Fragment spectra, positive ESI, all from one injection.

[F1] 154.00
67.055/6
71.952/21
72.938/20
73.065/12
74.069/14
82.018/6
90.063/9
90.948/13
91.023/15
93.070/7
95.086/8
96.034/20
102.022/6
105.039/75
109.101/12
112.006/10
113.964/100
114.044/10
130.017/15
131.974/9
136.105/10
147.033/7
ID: No confident match or formula. It comes off at 121 s.

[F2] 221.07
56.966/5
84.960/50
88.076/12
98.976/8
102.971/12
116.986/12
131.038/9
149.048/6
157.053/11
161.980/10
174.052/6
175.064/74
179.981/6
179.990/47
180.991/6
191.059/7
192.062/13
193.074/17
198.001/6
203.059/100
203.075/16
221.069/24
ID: No confident match or formula. It comes off at 124 s.

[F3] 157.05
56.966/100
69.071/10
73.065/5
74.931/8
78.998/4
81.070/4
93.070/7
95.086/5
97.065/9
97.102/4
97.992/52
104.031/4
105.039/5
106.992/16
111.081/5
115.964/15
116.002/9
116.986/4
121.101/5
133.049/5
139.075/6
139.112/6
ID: Small ions: 97.065 C6H9O+. It comes off at 125 s.

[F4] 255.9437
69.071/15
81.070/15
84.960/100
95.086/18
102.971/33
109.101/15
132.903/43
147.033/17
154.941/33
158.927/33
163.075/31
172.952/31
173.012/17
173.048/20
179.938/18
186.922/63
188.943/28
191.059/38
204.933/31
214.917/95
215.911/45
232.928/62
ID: Likely inorganic or metal-containing ion. It comes off at 126 s.

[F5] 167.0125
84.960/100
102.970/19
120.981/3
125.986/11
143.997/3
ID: Likely calcium adduct ion: CaC5H7N2O2+. It comes off at 126 s.

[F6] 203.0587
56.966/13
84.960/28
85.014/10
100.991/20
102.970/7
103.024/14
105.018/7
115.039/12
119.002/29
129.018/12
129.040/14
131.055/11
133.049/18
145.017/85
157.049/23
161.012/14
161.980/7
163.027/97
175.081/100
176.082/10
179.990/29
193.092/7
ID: Not annotated. It comes off at 127 s.

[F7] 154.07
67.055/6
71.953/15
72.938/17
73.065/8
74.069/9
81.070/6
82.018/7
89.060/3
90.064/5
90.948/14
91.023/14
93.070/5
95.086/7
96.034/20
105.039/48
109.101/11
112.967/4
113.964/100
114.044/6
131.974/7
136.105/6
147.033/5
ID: Small ions: 95.086 C7H11+. It comes off at 128 s.

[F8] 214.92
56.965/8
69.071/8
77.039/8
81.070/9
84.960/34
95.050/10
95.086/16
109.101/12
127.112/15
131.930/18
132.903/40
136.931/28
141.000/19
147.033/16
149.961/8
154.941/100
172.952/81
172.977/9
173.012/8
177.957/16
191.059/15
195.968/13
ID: Likely inorganic or metal-containing ion. This scan alone may not settle the call. It comes off at 128 s.

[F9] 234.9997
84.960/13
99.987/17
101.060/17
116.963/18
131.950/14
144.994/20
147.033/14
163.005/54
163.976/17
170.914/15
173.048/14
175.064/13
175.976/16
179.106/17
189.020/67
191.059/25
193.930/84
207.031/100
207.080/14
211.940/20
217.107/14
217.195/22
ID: Unknown. It comes off at 129 s.

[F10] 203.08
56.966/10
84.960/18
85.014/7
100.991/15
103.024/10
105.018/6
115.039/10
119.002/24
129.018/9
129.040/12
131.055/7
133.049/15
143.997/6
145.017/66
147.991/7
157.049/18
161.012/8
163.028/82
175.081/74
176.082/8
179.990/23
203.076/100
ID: Small ions: 157.049 C7H9O4+, 133.049 C5H9O4+, 129.018 C5H5O4+. It comes off at 129 s.

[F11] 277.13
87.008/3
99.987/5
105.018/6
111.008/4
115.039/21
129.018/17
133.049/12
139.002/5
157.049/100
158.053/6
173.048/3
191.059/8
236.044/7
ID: Small ions: 133.049 C5H9O4+, 129.018 C5H5O4+, 115.039 C5H7O3+, 105.018 C3H5O4+. It comes off at 129 s.

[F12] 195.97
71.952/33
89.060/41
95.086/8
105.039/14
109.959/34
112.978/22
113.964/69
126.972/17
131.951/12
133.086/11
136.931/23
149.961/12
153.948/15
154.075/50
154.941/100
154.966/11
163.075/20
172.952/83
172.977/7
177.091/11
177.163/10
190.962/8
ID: Likely iron adduct ion: FeC6H6NO3+. This scan alone may not settle the call. It comes off at 130 s.

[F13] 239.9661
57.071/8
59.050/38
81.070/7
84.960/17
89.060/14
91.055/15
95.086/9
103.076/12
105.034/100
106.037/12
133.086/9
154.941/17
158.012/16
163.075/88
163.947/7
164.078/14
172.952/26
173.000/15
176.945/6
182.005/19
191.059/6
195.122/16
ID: Unassigned. It comes off at 131 s.

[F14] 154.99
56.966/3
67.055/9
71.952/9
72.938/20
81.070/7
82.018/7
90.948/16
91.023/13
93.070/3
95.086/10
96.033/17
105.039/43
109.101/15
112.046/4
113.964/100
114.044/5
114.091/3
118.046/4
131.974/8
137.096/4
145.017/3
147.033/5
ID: Likely iron adduct ion: FeC4H7N2O+. It comes off at 132 s.

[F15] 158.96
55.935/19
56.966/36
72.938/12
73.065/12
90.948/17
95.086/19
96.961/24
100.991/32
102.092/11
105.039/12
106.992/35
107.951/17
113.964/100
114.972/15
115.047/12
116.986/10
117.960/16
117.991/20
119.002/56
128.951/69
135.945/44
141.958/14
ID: Unknown. It comes off at 132 s.

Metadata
Species: Aspergillus wentii
Instrument: Q Exactive
Data set: FAC-MS A terreus
